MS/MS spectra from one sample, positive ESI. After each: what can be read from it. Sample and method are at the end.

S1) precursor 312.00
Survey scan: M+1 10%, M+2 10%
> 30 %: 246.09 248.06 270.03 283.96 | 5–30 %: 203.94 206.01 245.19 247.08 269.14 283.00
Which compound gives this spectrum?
Likely inorganic or metal-containing ion. A better scan would help confirm this. Confidence 0.78. tR 2.6 min. CE 35.

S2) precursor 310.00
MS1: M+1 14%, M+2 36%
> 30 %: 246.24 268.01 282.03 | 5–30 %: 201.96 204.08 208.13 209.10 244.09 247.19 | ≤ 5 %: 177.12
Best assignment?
Likely inorganic or metal-containing ion. A better scan would help confirm this. Confidence 0.78. tR 2.6 min. CE 35.

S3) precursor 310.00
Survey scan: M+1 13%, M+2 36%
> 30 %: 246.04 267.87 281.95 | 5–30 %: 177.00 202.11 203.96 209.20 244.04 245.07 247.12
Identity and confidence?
Likely inorganic or metal-containing ion. A better scan would help confirm this. Confidence 0.78. tR 2.4 min. CE 35.

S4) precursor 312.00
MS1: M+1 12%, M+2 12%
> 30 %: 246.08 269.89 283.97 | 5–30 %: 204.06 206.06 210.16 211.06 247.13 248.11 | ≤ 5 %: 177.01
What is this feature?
Likely inorganic or metal-containing ion. A better scan would help confirm this. Confidence 0.78. tR 2.6 min. CE 35.

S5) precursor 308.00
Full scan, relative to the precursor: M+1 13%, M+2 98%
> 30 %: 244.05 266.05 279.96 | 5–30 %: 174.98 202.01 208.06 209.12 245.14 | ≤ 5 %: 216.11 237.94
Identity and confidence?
Likely inorganic or metal-containing ion. A better scan would help confirm this. Confidence 0.78. tR 2.7 min. CE 35.

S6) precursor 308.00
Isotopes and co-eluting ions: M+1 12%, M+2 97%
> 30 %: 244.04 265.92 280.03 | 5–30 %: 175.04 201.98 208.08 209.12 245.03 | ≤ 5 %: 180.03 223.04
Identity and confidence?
Likely inorganic or metal-containing ion. A better scan would help confirm this. Confidence 0.78. tR 2.6 min. CE 35.

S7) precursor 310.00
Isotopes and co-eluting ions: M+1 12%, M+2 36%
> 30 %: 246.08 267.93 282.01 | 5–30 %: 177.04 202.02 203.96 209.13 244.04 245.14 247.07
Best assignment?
Likely inorganic or metal-containing ion. A better scan would help confirm this. Confidence 0.78. tR 2.5 min. CE 35.

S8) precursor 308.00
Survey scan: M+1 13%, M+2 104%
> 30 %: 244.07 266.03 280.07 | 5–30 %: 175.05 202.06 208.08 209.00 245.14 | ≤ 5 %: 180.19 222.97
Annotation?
Likely inorganic or metal-containing ion. A better scan would help confirm this. Confidence 0.78. tR 2.6 min. CE 35.

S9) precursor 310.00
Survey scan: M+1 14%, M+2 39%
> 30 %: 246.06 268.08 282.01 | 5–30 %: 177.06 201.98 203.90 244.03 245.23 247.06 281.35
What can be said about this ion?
Likely inorganic or metal-containing ion. A better scan would help confirm this. Confidence 0.78. tR 2.6 min. CE 35.

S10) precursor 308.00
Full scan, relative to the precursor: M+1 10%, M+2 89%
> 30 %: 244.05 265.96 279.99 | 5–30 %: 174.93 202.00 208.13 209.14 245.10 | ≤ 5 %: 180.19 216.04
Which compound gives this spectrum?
Likely inorganic or metal-containing ion. A better scan would help confirm this. Confidence 0.78. tR 2.7 min. CE 35.

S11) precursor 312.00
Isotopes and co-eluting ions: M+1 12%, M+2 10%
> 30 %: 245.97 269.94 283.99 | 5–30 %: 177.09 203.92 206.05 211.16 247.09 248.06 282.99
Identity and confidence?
Likely inorganic or metal-containing ion. A better scan would help confirm this. Confidence 0.78. tR 2.5 min. CE 35.

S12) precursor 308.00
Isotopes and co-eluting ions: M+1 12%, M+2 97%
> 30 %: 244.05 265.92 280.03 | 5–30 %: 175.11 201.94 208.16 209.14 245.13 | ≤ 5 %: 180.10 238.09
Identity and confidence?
Likely inorganic or metal-containing ion. A better scan would help confirm this. Confidence 0.78. tR 2.4 min. CE 35.

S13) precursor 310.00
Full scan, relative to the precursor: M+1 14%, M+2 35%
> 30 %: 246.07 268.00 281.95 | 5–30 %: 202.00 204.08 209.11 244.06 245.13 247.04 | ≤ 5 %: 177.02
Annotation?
Likely inorganic or metal-containing ion. A better scan would help confirm this. Confidence 0.78. tR 2.5 min. CE 35.

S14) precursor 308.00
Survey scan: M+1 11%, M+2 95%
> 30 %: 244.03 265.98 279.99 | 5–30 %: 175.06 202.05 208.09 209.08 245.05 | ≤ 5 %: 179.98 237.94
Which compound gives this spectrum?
Likely inorganic or metal-containing ion. A better scan would help confirm this. Confidence 0.78. tR 2.6 min. CE 35.

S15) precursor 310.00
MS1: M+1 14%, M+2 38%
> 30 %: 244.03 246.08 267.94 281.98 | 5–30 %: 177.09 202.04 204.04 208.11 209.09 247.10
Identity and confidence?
Likely inorganic or metal-containing ion. A better scan would help confirm this. Confidence 0.78. tR 2.6 min. CE 35.

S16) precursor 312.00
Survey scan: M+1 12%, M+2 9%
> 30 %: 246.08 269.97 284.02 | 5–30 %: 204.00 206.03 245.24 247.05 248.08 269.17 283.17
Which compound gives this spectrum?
Likely inorganic or metal-containing ion. A better scan would help confirm this. Confidence 0.78. tR 2.4 min. CE 35.

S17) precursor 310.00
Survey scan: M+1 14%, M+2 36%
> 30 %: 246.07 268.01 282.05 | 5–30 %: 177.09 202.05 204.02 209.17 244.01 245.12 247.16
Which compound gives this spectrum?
Likely inorganic or metal-containing ion. A better scan would help confirm this. Confidence 0.78. tR 2.4 min. CE 35.

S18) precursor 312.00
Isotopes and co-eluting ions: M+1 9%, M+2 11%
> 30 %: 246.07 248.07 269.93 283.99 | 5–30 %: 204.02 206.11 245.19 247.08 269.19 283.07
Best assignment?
Likely inorganic or metal-containing ion. A better scan would help confirm this. Confidence 0.78. tR 2.4 min. CE 35.

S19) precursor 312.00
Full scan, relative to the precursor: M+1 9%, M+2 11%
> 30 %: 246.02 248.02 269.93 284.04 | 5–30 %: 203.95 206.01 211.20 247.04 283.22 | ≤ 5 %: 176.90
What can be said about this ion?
Likely inorganic or metal-containing ion. A better scan would help confirm this. Confidence 0.78. tR 2.6 min. CE 35.

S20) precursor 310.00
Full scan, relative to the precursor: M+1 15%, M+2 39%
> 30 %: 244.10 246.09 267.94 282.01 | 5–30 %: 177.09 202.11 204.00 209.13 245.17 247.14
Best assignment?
Likely inorganic or metal-containing ion. A better scan would help confirm this. Confidence 0.78. tR 2.6 min. CE 35.

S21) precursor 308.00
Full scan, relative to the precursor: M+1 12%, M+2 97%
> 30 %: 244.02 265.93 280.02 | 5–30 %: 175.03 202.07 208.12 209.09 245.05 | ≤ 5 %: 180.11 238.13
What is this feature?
Likely inorganic or metal-containing ion. A better scan would help confirm this. Confidence 0.78. tR 2.5 min. CE 35.

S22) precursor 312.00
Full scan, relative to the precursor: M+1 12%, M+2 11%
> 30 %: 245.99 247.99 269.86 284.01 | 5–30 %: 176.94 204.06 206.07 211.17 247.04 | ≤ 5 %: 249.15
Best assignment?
Likely inorganic or metal-containing ion. A better scan would help confirm this. Confidence 0.78. tR 2.5 min. CE 35.

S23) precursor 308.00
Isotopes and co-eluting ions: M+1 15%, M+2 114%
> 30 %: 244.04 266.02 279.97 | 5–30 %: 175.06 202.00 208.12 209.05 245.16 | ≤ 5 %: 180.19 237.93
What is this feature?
Likely inorganic or metal-containing ion. A better scan would help confirm this. Confidence 0.78. tR 2.5 min. CE 35.

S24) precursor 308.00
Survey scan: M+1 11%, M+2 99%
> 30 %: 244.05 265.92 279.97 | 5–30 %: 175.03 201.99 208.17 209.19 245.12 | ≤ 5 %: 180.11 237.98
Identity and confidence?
Likely inorganic or metal-containing ion. Confidence 0.80. tR 2.4 min. CE 35.

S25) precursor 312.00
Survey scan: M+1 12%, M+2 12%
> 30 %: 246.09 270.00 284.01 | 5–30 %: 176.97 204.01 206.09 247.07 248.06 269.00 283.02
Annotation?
Likely inorganic or metal-containing ion. A better scan would help confirm this. Confidence 0.78. tR 2.5 min. CE 35.

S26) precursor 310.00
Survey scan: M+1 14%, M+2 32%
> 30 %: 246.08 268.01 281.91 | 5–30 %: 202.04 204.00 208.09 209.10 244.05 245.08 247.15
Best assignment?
Likely inorganic or metal-containing ion. A better scan would help confirm this. Confidence 0.77. tR 2.4 min. CE 35.

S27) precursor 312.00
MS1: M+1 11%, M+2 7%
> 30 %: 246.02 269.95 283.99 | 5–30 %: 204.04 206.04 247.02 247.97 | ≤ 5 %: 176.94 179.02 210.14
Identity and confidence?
Likely inorganic or metal-containing ion. A better scan would help confirm this. Confidence 0.78. tR 2.7 min. CE 35.

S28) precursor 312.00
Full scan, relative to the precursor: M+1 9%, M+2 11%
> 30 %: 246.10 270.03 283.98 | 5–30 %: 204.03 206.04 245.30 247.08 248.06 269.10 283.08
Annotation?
Likely inorganic or metal-containing ion. A better scan would help confirm this. Confidence 0.78. tR 2.5 min. CE 35.

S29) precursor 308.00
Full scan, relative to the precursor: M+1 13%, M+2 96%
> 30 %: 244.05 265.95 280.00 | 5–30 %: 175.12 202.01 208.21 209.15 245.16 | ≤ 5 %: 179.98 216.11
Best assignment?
Likely inorganic or metal-containing ion. A better scan would help confirm this. Confidence 0.78. tR 2.5 min. CE 35.

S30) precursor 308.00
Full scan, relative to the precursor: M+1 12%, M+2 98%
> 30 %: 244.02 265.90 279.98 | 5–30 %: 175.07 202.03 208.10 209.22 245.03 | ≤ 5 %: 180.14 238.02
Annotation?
Likely inorganic or metal-containing ion. A better scan would help confirm this. Confidence 0.78. tR 2.6 min. CE 35.

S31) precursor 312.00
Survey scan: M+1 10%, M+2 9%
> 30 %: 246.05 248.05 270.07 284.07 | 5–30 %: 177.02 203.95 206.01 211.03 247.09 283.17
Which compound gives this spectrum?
Likely inorganic or metal-containing ion. A better scan would help confirm this. Confidence 0.78. tR 2.6 min. CE 35.

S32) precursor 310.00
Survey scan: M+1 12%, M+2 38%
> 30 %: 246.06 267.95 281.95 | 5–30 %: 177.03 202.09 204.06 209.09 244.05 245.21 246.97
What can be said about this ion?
Likely inorganic or metal-containing ion. A better scan would help confirm this. Confidence 0.78. tR 2.5 min. CE 35.

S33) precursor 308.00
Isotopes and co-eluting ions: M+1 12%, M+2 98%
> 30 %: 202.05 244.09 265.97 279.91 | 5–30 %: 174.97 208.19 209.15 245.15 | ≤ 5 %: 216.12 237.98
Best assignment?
Likely inorganic or metal-containing ion. A better scan would help confirm this. Confidence 0.78. tR 2.5 min. CE 35.

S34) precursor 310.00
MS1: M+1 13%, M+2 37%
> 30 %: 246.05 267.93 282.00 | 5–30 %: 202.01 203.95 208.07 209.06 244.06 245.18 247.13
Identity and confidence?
Likely inorganic or metal-containing ion. A better scan would help confirm this. Confidence 0.78. tR 2.7 min. CE 35.

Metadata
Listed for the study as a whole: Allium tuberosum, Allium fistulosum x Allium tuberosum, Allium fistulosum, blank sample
MS platform: LTQ-FT (Thermo Fisher Scientific)
This injection: organism: Allium fistulosum; cultivar: Nissatonegi; tissue: leaf
Study: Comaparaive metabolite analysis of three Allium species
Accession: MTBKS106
